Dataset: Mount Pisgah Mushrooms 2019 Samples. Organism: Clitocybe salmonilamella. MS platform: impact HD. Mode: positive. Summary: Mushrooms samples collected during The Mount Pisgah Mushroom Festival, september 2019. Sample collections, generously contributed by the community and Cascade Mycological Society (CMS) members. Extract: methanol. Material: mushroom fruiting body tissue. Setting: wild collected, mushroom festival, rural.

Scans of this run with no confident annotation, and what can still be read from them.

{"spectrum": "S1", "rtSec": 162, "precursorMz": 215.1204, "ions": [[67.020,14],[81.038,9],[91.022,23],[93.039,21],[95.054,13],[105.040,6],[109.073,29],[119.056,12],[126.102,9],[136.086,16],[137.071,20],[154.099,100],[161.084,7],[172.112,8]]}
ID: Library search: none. No confident formula.

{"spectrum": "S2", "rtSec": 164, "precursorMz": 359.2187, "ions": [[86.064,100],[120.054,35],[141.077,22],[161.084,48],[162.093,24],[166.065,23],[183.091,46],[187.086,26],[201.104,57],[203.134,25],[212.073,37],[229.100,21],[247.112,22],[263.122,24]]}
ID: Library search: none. No confident formula. Fragments with one fitting formula: 141.077 C5H9N4O+.

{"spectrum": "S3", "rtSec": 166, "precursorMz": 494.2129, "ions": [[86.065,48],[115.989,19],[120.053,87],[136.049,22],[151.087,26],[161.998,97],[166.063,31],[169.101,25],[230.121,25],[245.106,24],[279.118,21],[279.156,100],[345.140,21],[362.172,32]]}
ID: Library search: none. No confident formula. Fragments with one fitting formula: 169.101 C13H13+.

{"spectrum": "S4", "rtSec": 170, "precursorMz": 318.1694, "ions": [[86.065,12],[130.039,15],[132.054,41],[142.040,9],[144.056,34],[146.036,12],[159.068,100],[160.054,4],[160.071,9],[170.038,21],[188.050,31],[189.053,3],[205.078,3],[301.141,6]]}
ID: Best ion formula, uncertain: C18H24NO4+. A better scan would help confirm this.

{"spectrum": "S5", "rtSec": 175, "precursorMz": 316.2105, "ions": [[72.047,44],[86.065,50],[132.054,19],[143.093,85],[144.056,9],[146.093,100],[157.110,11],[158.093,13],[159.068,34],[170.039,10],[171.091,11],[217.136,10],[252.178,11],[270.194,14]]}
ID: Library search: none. No confident formula. Fragments with one fitting formula: 143.093 C5H11N4O+.

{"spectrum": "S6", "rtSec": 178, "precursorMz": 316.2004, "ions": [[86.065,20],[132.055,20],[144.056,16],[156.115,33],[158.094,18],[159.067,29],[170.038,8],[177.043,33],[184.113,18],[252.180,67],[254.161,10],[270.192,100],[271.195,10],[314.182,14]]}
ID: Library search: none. No confident formula. Fragments with one fitting formula: 132.055 C7H6N3+.

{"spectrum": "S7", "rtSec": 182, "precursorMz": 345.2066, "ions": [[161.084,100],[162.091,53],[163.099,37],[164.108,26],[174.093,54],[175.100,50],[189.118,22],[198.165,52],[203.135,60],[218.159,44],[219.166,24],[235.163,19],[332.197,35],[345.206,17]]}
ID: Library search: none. No confident formula. Fragments with one fitting formula: 164.108 C10H14NO+.

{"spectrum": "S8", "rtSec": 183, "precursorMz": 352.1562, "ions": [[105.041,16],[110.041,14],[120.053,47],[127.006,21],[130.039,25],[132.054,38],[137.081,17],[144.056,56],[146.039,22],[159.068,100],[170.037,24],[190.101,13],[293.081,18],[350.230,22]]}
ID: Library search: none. No confident formula. Precursor loses C3H9N to 293.081, C6H10O5 to 190.101. Fragments with one fitting formula: 144.056 C8H6N3+.

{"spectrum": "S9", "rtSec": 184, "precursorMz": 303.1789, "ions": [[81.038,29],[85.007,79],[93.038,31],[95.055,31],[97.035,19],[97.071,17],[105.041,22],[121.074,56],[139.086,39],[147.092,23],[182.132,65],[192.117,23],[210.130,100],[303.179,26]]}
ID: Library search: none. No confident formula. Fragments with one fitting formula: 147.092 C9H11N2+.

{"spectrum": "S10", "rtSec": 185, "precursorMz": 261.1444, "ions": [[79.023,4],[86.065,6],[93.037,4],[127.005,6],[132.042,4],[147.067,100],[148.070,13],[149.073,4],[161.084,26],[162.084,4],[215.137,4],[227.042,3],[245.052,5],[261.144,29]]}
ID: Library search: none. Formula candidates: C11H21N2O5+ (40% of fragment height).

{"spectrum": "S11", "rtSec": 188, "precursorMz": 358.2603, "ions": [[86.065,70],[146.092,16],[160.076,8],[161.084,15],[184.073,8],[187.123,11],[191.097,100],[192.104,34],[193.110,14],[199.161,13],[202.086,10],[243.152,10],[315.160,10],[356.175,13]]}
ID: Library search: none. No confident formula. Fragments with one fitting formula: 146.092 C5H12N3O2+.

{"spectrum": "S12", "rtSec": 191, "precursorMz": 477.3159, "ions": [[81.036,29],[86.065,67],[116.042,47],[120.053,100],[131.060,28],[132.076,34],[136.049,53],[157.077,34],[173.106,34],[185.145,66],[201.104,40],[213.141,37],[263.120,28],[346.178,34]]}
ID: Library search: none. No confident formula. Fragments with one fitting formula: 131.060 C8H7N2+.

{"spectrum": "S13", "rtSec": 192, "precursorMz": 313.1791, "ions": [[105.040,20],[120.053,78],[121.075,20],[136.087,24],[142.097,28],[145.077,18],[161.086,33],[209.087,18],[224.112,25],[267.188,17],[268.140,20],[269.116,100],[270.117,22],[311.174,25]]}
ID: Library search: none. No confident formula. Fragments with one fitting formula: 142.097 C6H12N3O+, 121.075 C7H9N2+.

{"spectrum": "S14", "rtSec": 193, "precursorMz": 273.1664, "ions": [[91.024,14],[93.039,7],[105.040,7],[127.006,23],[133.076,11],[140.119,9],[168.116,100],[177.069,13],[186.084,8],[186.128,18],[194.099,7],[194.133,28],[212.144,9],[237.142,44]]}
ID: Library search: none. No confident formula. Fragments with one fitting formula: 133.076 C8H9N2+.

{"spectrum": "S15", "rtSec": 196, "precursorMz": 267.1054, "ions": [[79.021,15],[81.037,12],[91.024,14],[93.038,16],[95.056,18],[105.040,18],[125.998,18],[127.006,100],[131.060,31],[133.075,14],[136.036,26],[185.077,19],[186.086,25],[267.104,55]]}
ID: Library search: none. No confident formula.
